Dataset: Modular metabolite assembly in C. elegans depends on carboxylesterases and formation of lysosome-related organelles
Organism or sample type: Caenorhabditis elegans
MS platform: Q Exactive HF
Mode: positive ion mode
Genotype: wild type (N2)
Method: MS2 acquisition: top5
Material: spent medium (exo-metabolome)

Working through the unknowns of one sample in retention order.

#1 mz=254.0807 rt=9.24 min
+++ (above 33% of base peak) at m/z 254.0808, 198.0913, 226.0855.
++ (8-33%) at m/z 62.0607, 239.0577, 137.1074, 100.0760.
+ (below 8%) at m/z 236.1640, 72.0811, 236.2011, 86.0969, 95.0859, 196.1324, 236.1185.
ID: Precursor loses CO to 226.0855. Fragments with one fitting formula: 137.1074 C8H13N2+, 100.0760 C5H10NO+, 95.0859 C7H11+, 86.0969 C5H12N+, 72.0811 C4H10N+, 62.0607 C2H8NO+.

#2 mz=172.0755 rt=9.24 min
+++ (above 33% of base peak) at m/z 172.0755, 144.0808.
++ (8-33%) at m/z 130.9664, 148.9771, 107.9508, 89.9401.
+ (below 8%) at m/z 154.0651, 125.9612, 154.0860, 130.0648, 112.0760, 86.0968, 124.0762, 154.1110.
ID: Composition C11H10NO+; not identified further.

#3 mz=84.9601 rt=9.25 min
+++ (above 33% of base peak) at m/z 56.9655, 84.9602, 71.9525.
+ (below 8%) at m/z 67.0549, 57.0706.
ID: Likely inorganic or metal-containing ion. Estimated probability 0.80.

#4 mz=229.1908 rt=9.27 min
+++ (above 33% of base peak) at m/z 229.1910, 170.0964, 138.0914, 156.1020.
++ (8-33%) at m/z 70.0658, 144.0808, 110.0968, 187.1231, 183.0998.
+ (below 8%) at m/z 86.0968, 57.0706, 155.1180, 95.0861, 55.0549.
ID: Tentative composition C12H25N2O2+.

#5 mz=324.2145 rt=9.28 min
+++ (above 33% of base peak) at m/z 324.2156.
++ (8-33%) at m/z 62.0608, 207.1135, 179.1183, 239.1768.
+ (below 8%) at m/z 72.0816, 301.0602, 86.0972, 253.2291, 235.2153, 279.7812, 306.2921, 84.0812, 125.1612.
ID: Composition C16H31NNaO4+; not identified further. This ion alone may not settle the call.

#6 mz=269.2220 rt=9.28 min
+++ (above 33% of base peak) at m/z 269.2224 [C15H29N2O2+ precursor], 251.2116 [C15H27N2O+ (H2O lost)].
++ (8-33%) at m/z 251.1370, 72.0815 [C4H10N+ (C11H19NO2 lost)], 207.1852 [C13H23N2+ (C2H6O2 lost)].
+ (below 8%) at m/z 69.0706 [C5H9+], 75.0266, 84.0814 [C5H10N+ (C10H19NO2 lost)], 70.0657 [C4H8N+ (C11H21NO2 lost)], 95.0867 [C7H11+ (C8H18N2O2 lost)], 193.1691, 83.0735, 246.9481, 181.9597.
ID: Tentative composition C15H29N2O2+. Estimated probability 0.72.

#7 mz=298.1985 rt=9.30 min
+++ (above 33% of base peak) at m/z 298.1990 [C14H29NNaO4+ precursor].
++ (8-33%) at m/z 62.0608 [C2H8NO+], 280.2268.
+ (below 8%) at m/z 136.0394, 116.0710 [C5H10NO2+ (C9H19NaO2 lost)], 195.1359 [C10H20NaO2+ (C4H9NO2 lost)], 282.0525, 81.0703 [C6H9+], 86.0970 [C5H12N+], 109.1014 [C8H13+ (C6H16NNaO4 lost)], 70.0658 [C4H8N+], 95.0861 [C7H11+], 281.2126, 135.1176 [C10H15+ (C4H14NNaO4 lost)].
ID: C14H29NNaO4+; most likely C14H29NO4 as [M+Na]+. No structure assigned. This ion alone may not settle the call. Estimated probability 0.84.

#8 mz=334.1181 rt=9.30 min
+++ (above 33% of base peak) at m/z 273.0657 [C17H9N2O2+ (C2H7NO lost)], 334.1186 [C19H16N3O3+ precursor].
++ (8-33%) at m/z 263.0814 [C16H11N2O2+ (C3H5NO lost)], 247.0865 [C16H11N2O+ (C3H5NO2 lost)].
+ (below 8%) at m/z 306.1233, 62.0607, 130.0650, 316.2257.
ID: C19H16N3O3+; most likely C19H15N3O3 as [M+H]+. No structure assigned. Estimated probability 0.71.

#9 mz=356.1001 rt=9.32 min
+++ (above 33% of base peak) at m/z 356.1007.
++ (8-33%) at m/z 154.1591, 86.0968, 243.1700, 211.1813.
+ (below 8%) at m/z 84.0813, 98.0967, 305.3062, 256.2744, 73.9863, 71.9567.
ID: Tentative composition C19H15N3NaO3+. This ion alone may not settle the call.

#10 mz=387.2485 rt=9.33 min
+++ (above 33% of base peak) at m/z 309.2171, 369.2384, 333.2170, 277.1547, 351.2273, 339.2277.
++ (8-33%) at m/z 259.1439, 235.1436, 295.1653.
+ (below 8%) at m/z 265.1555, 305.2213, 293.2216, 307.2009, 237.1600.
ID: Precursor loses H2O to 369.2384, 3 H2O to 333.2170.

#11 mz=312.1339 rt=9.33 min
+++ (above 33% of base peak) at m/z 295.1076 [C17H15N2O3+ (NH3 lost)], 312.1342 [C17H18N3O3+ precursor].
++ (8-33%) at m/z 156.0809 [C11H10N+ (C6H8N2O3 lost)], 188.0704 [C11H10NO2+ (C6H8N2O lost)], 62.0607 [C2H8NO+], 294.2431.
+ (below 8%) at m/z 86.0606 [C4H8NO+], 269.1286 [C16H17N2O2+ (HNCO lost)], 86.0967 [C5H12N+], 146.0597, 266.1287, 170.0959, 276.2325, 81.0701.
ID: C17H18N3O3+; most likely C17H17N3O3 as [M+H]+. No structure assigned. Estimated probability 0.81.

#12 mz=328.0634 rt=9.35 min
+++ (above 33% of base peak) at m/z 328.0637 [C17H14NO4S+ precursor], 272.0739 [C15H14NO2S+ (C2O2 lost)], 156.0443 [C10H6NO+ (C7H8O3S lost)].
++ (8-33%) at m/z 256.0428 [C14H10NO2S+ (C3H4O2 lost)].
+ (below 8%) at m/z 300.0687, 282.0583 [C16H12NO2S+ (CH2O2 lost)], 255.0352, 62.0607, 195.0682, 277.0736, 184.0394 [C11H6NO2+ (C6H8O2S lost)], 55.0186, 254.0646, 72.0813.
ID: Tentative composition C17H14NO4S+. Estimated probability 0.79.
Ranked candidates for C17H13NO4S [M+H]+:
- Pheofungin A, Cc1cc(O)c2c(c1)Sc1c(c(=O)oc3cc(O)cc(C)c13)N2: 43%
- not listed: 57%

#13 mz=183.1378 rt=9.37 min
+++ (above 33% of base peak) at m/z 123.1170 [C9H15+ (C2H4O2 lost)].
++ (8-33%) at m/z 147.1169 [C11H15+ (2 H2O lost)], 165.1278 [C11H17O+ (H2O lost)], 81.0706 [C6H9+ (C5H10O2 lost)], 113.9639, 155.9747, 183.1378 [C11H19O2+ precursor], 121.1015 [C9H13+ (C2H6O2 lost)], 177.9561, 105.0701 [C8H9+ (C3H10O2 lost)], 95.0860 [C7H11+ (C4H8O2 lost)], 99.0443 [C5H7O2+ (C6H12 lost)], 72.9376, 67.0548 [C5H7+ (C6H12O2 lost)].
ID: C11H19O2+; most likely C11H18O2 as [M+H]+. No structure assigned. Estimated probability 0.76.
Ranked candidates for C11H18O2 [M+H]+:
- CC1(C)CCCC2(C)OC(=O)CC12: 9%
- 6-(3-hexenyl)tetrahydro-2H-pyran-2-one, CCC=CCCC1CCCC(=O)O1: 7%
- not listed: 84%

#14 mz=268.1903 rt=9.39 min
+++ (above 33% of base peak) at m/z 62.0607 [C2H8NO+], 250.1798.
++ (8-33%) at m/z 250.1350, 147.1168 [C11H15+ (C4H11NO3 lost)], 268.1905 [C15H26NO3+ precursor], 171.1167 [C13H15+ (C2H11NO3 lost)], 131.0856 [C10H11+ (C5H15NO3 lost)], 189.1271 [C13H17O+ (C2H9NO2 lost)], 149.0961 [C10H13O+ (C5H13NO2 lost)], 165.1273 [C11H17O+ (C4H9NO2 lost)].
+ (below 8%) at m/z 121.1012 [C9H13+ (C6H13NO3 lost)], 105.0697 [C8H9+ (C7H17NO3 lost)], 81.0702 [C6H9+ (C9H17NO3 lost)], 224.1183.
ID: Tentatively the lipid NAE 13:3;O (C15H25NO3, [M+H]+). Estimated probability 0.50.

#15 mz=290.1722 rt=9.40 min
+++ (above 33% of base peak) at m/z 290.1726 [C15H25NNaO3+ precursor].
++ (8-33%) at m/z 62.0607 [C2H8NO+], 187.1479 [C14H19+ (CH6NNaO3 lost)], 229.1582.
+ (below 8%) at m/z 211.1484, 145.1014 [C11H13+ (C4H12NNaO3 lost)], 225.9934, 185.1327 [C14H17+ (CH8NNaO3 lost)], 201.1641 [C15H21+ (H4NNaO3 lost)], 169.1018 [C13H13+ (C2H12NNaO3 lost)], 231.1210, 55.9353, 86.0969 [C5H12N+], 71.0500 [C4H7O+].
ID: C15H25NNaO3+; most likely C15H25NO3 as [M+Na]+. No structure assigned. This ion alone may not settle the call. Estimated probability 0.76.

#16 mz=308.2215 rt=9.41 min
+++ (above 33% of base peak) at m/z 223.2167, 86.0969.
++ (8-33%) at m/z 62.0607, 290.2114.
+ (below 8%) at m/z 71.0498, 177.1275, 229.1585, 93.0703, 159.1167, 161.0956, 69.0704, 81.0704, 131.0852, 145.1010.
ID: Composition C18H30NO3+; not identified further. A better scan would help confirm this.

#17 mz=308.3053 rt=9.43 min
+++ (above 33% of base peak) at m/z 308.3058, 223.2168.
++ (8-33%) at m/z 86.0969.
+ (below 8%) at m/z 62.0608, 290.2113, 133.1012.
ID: Tentative formulas, best first: C19H38N3+ 0.64. The first would be C19H37N3 as [M+H]+. If C19H38N3+: fragments: 223.2168 C14H27N2+, 86.0969 C5H12N+.

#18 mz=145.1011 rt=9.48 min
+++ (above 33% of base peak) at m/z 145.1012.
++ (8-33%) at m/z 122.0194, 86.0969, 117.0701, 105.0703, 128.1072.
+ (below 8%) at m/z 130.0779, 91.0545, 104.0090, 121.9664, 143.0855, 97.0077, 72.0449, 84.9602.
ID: Precursor loses C2H4 to 117.0701. Fragments with one fitting formula: 143.0855 C11H11+, 117.0701 C9H9+, 105.0703 C8H9+, 91.0545 C7H7+.

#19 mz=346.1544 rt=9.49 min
+++ (above 33% of base peak) at m/z 346.1556 [C21H20N3O2+ precursor].
++ (8-33%) at m/z 229.0970 [C13H13N2O2+ (C8H7N lost)], 303.1099, 172.0757 [C11H10NO+ (C10H10N2O lost)], 170.0599 [C11H8NO+ (C10H12N2O lost)], 187.0864 [C11H11N2O+ (C10H9NO lost)].
+ (below 8%) at m/z 318.1598, 181.0756 [C12H9N2+ (C9H11NO2 lost)], 303.1391, 169.0759 [C11H9N2+ (C10H11NO2 lost)], 298.1348 [C20H16N3+ (CH4O2 lost)], 144.0811 [C10H10N+], 328.1440, 285.1036 [C19H13N2O+ (C2H7NO lost)].
ID: Tentative composition C21H20N3O2+. Estimated probability 0.67.

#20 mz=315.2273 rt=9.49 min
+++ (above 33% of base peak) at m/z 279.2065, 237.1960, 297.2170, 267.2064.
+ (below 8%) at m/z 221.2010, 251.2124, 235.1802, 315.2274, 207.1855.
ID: Composition C16H31N2O4+; not identified further. This ion alone may not settle the call.

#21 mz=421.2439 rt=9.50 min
+++ (above 33% of base peak) at m/z 207.1129 [C11H15N2O2+], 215.1387 [C10H19N2O3+], 70.0657 [C4H8N+].
++ (8-33%) at m/z 151.1229 [C9H15N2+], 179.1176 [C10H15N2O+].
+ (below 8%) at m/z 84.0812 [C5H10N+], 129.9998, 169.1335 [C9H17N2O+], 373.7421, 181.0925, 60.0165.
ID: C21H33N4O5+; most likely C21H32N4O5 as [M+H]+. No structure assigned. Class: Carboxylic acids and derivatives. Estimated probability 0.80.

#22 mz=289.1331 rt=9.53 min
+++ (above 33% of base peak) at m/z 289.1332 [C19H17N2O+ precursor], 247.0865 [C16H11N2O+ (C3H6 lost)].
++ (8-33%) at m/z 144.0808 [C10H10N+ (C9H7NO lost)], 130.0652 [C9H8N+ (C10H9NO lost)], 146.0600 [C9H8NO+ (C10H9N lost)], 172.0755 [C11H10NO+ (C8H7N lost)], 261.1388 [C18H17N2+ (CO lost)].
+ (below 8%) at m/z 156.0808 [C11H10N+ (C8H7NO lost)], 261.1034 [C17H13N2O+ (C2H4 lost)], 245.1077 [C17H13N2+ (C2H4O lost)], 157.0886, 233.1072 [C16H13N2+ (C3H4O lost)], 132.0444 [C8H6NO+ (C11H11N lost)], 248.0939.
ID: C19H17N2O+; most likely C19H16N2O as [M+H]+. No structure assigned. Estimated probability 0.75.
Ranked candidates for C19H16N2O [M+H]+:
- O=C1Nc2ccccc2C12CCCc1c2[nH]c2ccccc12 (in silico): 9%
- 3-(1H-indol-3-yl)-3-prop-2-enyl-1H-indol-2-one, C=CCC1(c2c[nH]c3ccccc23)C(=O)Nc2ccccc21: 8%
- not listed: 83%

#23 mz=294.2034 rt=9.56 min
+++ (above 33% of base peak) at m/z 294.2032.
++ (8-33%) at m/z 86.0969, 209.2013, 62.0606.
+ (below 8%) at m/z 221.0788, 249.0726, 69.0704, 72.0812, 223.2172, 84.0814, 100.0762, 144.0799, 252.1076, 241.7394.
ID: Composition C15H29NNaO3+; not identified further. This ion alone may not settle the call.

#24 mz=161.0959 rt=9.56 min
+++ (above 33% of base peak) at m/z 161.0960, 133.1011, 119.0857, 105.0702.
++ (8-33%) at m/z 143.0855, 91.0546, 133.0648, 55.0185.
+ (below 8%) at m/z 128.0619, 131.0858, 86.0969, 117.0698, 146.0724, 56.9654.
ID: Precursor loses H2O to 143.0855, CO to 133.1011, C2H4 to 133.0648, C2H2O to 119.0857. Fragments with one fitting formula: 143.0855 C11H11+, 133.1011 C10H13+, 133.0648 C9H9O+, 131.0858 C10H11+, 119.0857 C9H11+, 117.0698 C9H9+, 105.0702 C8H9+, 91.0546 C7H7+, 86.0969 C5H12N+, 55.0185 C3H3O+. Often a marker: 91.0546 (benzyl or tropylium); isomers are possible.

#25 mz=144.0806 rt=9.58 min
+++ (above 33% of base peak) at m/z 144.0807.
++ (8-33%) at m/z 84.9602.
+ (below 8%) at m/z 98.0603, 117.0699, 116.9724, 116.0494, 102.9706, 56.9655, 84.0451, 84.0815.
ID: Tentative composition C10H10N+.

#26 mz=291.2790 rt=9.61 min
+++ (above 33% of base peak) at m/z 291.2792 [C19H35N2+ precursor], 86.0969 [C5H12N+], 178.0862.
++ (8-33%) at m/z 206.1908 [C14H24N+ (C5H11N lost)].
+ (below 8%) at m/z 132.0807 [C9H10N+ (C10H25N lost)], 130.0652, 141.0482, 69.0704 [C5H9+], 223.2169 [C14H27N2+ (C5H8 lost)], 188.1423, 176.2291, 142.0515, 66.0665.
ID: C19H35N2+; most likely C19H34N2 as [M+H]+. No structure assigned. Estimated probability 0.82.

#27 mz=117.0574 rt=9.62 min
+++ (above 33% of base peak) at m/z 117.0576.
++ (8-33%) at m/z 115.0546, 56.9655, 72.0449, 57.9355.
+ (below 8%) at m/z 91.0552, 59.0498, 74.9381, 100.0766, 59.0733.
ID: No confident match or formula.

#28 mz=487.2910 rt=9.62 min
+++ (above 33% of base peak) at m/z 215.1390 [C10H19N2O3+], 70.0657 [C4H8N+], 245.1647 [C15H21N2O+], 188.1432 [C13H18N+], 273.1597 [C16H21N2O2+], 229.1335 [C14H17N2O+].
++ (8-33%) at m/z 374.2077 [C20H28N3O4+ (C6H11NO lost)], 132.0807 [C9H10N+], 257.1282 [C15H17N2O2+].
+ (below 8%) at m/z 155.0822 [C7H11N2O2+], 169.1343 [C9H17N2O+], 189.1025 [C11H13N2O+], 217.1708, 127.0875.
ID: C26H39N4O5+; most likely C26H38N4O5 as [M+H]+. No structure assigned. Estimated probability 0.77.

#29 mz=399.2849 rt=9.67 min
+++ (above 33% of base peak) at m/z 189.1232 [C8H17N2O3+], 112.0760 [C6H10NO+], 172.0967 [C8H14NO3+].
++ (8-33%) at m/z 129.1024 [C6H13N2O+], 70.0657 [C4H8N+], 130.0860 [C6H12NO2+], 381.2747 [C21H37N2O4+ (H2O lost)].
+ (below 8%) at m/z 109.1015 [C8H13+], 363.2635, 322.2372, 154.0865, 171.1126, 84.0814, 399.2859 [C21H39N2O5+ precursor].
ID: C21H39N2O5+; most likely C21H38N2O5 as [M+H]+. No structure assigned. Estimated probability 0.82.
